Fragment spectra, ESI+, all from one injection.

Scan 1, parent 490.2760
> 20 %	227.1742 [C12H23N2O2+], 201.1225 [C9H17N2O3+], 116.0706 [C5H10NO2+], 255.1708 [C13H23N2O3+], 114.0919 [C6H12NO+], 172.0972 [C8H14NO3+], 128.1071 [C7H14NO+], 234.1326 [C10H20NO5+], 311.1969 [C16H27N2O4+], 185.1643 [C10H21N2O+]
5–20 %	86.0967 [C5H12N+], 216.1226 [C10H18NO4+], 120.0809 [C8H10N+], 248.1504 [C14H20N2O2+•], 199.1794 [C11H23N2O+], 198.1118 [C10H16NO3+], 72.0810 [C4H10N+], 229.1187 [C10H17N2O4+], 230.1343, 263.1739 [C15H23N2O2+], 263.1000, 212.1287 [C11H18NO3+], 186.1227 [C8H16N3O2+], 229.1531 [C11H21N2O3+], 235.1073 [C12H15N2O3+], 318.1178 [C13H20NO8+], 173.1000, 228.1796, 256.1717, 156.0664, 235.1339, 347.2147 [C16H31N2O6+], 166.0852 [C9H12NO2+], 245.0878, 201.0048, 326.1117
ID: Likely formula C22H39N3O9 ([M+H]+, ion C22H40N3O9+). Class: Carboxylic acids and derivatives. This scan alone may not settle the call. RT 189 s.

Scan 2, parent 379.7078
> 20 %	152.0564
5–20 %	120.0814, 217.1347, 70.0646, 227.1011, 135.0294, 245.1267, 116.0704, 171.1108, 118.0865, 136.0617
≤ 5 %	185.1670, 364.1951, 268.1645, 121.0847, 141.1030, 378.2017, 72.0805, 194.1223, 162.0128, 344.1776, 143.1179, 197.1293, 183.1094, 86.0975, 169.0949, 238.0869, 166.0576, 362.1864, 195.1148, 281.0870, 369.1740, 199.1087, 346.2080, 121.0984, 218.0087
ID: Small ions: 120.0814 C8H10N+, 118.0865 C5H12NO2+, 116.0704 C5H10NO2+, 70.0646 C4H8N+. Often a marker: 120.0814 (phenylalanine immonium); isomers are possible. RT 189 s.

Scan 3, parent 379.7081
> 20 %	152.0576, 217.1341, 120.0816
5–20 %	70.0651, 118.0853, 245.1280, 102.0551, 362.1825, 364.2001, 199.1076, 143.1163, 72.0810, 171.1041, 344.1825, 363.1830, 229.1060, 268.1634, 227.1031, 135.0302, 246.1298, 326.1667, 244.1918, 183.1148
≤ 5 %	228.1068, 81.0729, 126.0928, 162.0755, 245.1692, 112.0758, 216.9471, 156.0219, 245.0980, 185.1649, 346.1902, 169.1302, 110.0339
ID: Small ions: 118.0853 C5H12NO2+, 102.0551 C4H8NO2+, 72.0810 C4H10N+, 70.0651 C4H8N+. Often a marker: 70.0651 (proline immonium); isomers are possible. RT 192 s.

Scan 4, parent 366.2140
> 20 %	136.0613 [C5H6N5+]
5–20 %	366.2133 [precursor], 348.2047, 152.0561 [C5H6N5O+]
≤ 5 %	137.0656, 330.1919 [C17H24N5O2+ loss of 2 H2O], 137.0441, 119.0337, 331.2031, 364.1938, 120.0795, 116.0682, 135.0309, 205.0969, 245.0710
ID: Best ion formula, uncertain: C17H28N5O4+. RT 192 s.

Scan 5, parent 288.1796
> 20 %	116.0699 [C5H10NO2+], 288.1805 [precursor], 86.0596 [C4H8NO+], 227.0568
5–20 %	117.0729, 171.1029, 172.1312, 219.0802, 179.0383, 184.1324 [C10H18NO2+], 123.0799 [C8H11O+], 209.0454, 211.0952 [C11H15O4+ loss of C3H11NO], 69.0547, 183.0341, 228.0647, 146.0894
≤ 5 %	229.0876, 184.0651, 270.1459, 86.0965 [C5H12N+], 200.0385, 124.0403, 125.0595 [C7H9O2+], 186.0292, 217.1076 [C10H17O5+ loss of C4H9N], 100.0771, 200.1320, 131.9927, 69.0705, 152.0553, 211.1573, 97.0653, 222.1498, 166.1244, 191.0436
ID: Likely formula C14H25NO5 ([M+H]+, ion C14H26NO5+). RT 200 s.

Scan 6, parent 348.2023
> 20 %	136.0608 [C5H6N5+], 348.2022 [precursor]
5–20 %	330.1932 [C17H24N5O2+ loss of H2O], 137.0613
≤ 5 %	245.0720, 152.0548, 227.0553, 300.0868, 169.1197, 286.1670, 304.1772, 331.1977, 316.1741, 302.0998, 196.0835, 228.0623, 209.0484, 107.0852, 120.0787, 81.0691, 160.0828
ID: Likely formula C17H25N5O3 ([M+H]+, ion C17H26N5O3+). RT 204 s.
Ranked candidates for C17H25N5O3 [M+H]+: O=C(O)CCCCCCCCCCC(=O)Nc1ncnc2nc[nH]c12 (in silico) (16%); something else (84%)

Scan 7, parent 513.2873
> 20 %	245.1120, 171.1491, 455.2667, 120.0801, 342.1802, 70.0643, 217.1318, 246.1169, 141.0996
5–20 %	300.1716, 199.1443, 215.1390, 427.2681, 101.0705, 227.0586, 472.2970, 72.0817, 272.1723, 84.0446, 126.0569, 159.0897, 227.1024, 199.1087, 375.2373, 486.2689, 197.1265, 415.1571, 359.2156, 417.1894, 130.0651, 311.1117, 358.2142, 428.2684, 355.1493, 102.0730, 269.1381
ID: Small ions: 171.1491 C9H19N2O+, 130.0651 C9H8N+, 120.0801 C8H10N+, 101.0705 C4H9N2O+, 84.0446 C4H6NO+, 70.0643 C4H8N+. Often a marker: 120.0801 (phenylalanine immonium), 70.0643 (proline immonium); isomers are possible. RT 204 s.

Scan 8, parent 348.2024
> 20 %	136.0613 [C5H6N5+], 348.2020 [precursor]
5–20 %	330.1920 [C17H24N5O2+ loss of H2O], 137.0644
≤ 5 %	331.1953, 300.0876, 301.0875, 304.1781, 119.0339, 109.1000, 227.0599, 286.1669, 159.0711, 312.1817, 149.1323, 133.1006, 120.0845
ID: Likely formula C17H25N5O3 ([M+H]+, ion C17H26N5O3+). Class: Imidazopyrimidines. RT 205 s.

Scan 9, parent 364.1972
> 20 %	136.0613 [C5H6N5+], 152.0571 [C5H6N5O+]
5–20 %	364.1978 [precursor], 346.1870 [C17H24N5O3+ loss of H2O], 137.0640
≤ 5 %	317.1210, 316.1183, 347.1929, 195.0923, 135.0309, 211.0623, 120.0802, 144.0837, 153.0572, 330.1954, 348.1933, 245.0678, 127.0734, 123.1175, 119.0365, 99.0843, 110.0722, 183.1472, 165.1265, 137.0457, 147.1163, 212.1053, 229.0775
ID: Likely formula C17H25N5O4 ([M+H]+, ion C17H26N5O4+). RT 206 s.

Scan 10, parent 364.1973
> 20 %	136.0612 [C5H6N5+], 152.0562 [C5H6N5O+], 364.1986 [precursor]
5–20 %	346.1854 [C17H24N5O3+ loss of H2O], 316.1165
≤ 5 %	137.0638, 317.1225, 153.0597, 195.0964, 147.1184, 135.0300, 144.0799, 119.0358, 347.1945, 211.0656, 120.0825, 348.2024, 81.0712, 159.0634, 298.0724
ID: Likely formula C17H25N5O4 ([M+H]+, ion C17H26N5O4+). RT 207 s.

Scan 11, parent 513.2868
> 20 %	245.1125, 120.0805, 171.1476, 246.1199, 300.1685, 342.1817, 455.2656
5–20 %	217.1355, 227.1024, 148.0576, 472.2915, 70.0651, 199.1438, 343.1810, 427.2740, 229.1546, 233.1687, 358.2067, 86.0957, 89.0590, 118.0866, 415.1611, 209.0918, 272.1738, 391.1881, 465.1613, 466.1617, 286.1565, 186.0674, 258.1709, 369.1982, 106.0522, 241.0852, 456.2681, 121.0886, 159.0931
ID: Small ions: 120.0805 C8H10N+, 118.0866 C5H12NO2+, 89.0590 C4H9O2+, 86.0957 C5H12N+, 70.0651 C4H8N+. Often a marker: 120.0805 (phenylalanine immonium), 70.0651 (proline immonium); isomers are possible. RT 208 s.

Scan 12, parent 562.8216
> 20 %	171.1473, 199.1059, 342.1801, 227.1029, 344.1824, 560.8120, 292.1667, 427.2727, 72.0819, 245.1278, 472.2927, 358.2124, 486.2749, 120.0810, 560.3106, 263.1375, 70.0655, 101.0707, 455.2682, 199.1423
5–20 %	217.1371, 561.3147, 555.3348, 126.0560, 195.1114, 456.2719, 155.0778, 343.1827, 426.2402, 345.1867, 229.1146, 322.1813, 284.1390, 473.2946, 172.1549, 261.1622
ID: Small ions: 172.1549 C7H18N5+, 120.0810 C8H10N+, 101.0707 C4H9N2O+, 70.0655 C4H8N+. Often a marker: 120.0810 (phenylalanine immonium), 70.0655 (proline immonium); isomers are possible. RT 215 s.

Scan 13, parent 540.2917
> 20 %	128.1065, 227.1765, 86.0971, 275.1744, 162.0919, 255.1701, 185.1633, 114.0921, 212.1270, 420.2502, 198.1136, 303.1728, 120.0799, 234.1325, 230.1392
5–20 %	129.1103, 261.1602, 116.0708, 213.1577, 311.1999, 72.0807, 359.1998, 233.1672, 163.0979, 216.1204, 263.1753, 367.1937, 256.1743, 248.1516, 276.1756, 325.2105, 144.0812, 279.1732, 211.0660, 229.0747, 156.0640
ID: Small ions: 144.0812 C10H10N+, 120.0799 C8H10N+, 116.0708 C5H10NO2+, 86.0971 C5H12N+, 72.0807 C4H10N+. Often a marker: 120.0799 (phenylalanine immonium), 86.0971 (leucine or isoleucine immonium); isomers are possible. RT 218 s.

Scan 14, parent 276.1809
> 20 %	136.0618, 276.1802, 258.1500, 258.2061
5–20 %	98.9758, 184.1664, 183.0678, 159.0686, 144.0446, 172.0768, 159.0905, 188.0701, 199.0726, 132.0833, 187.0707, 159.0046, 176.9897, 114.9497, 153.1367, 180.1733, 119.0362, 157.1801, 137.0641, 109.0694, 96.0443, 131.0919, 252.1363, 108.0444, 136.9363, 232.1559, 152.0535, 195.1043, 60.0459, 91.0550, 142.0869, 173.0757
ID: Best ion formula, uncertain: C13H26NO5+. The call may need more than this one scan. RT 222 s.

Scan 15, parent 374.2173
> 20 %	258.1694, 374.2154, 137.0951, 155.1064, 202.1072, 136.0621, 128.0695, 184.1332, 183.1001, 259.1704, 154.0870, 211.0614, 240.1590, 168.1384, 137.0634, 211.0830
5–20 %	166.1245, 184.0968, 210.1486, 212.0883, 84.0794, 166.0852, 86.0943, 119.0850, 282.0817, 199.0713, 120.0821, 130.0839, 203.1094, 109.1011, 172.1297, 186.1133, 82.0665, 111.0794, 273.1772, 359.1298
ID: Small ions: 168.1384 C10H18NO+, 155.1064 C9H15O2+, 119.0850 C9H11+, 109.1011 C8H13+. RT 222 s.

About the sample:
Species: Pseudomonas aeruginosa
Instrument: impact
Preparation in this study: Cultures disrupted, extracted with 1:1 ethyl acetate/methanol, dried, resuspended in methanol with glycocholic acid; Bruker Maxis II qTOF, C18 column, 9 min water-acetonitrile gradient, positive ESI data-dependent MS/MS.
Medium: Soothill artificial sputum medium
Setting: static 24-well plate, 37 C
Strain: PAO1
Time: 72 h
Porcine gastric mucin % w/v: 0.5
Study: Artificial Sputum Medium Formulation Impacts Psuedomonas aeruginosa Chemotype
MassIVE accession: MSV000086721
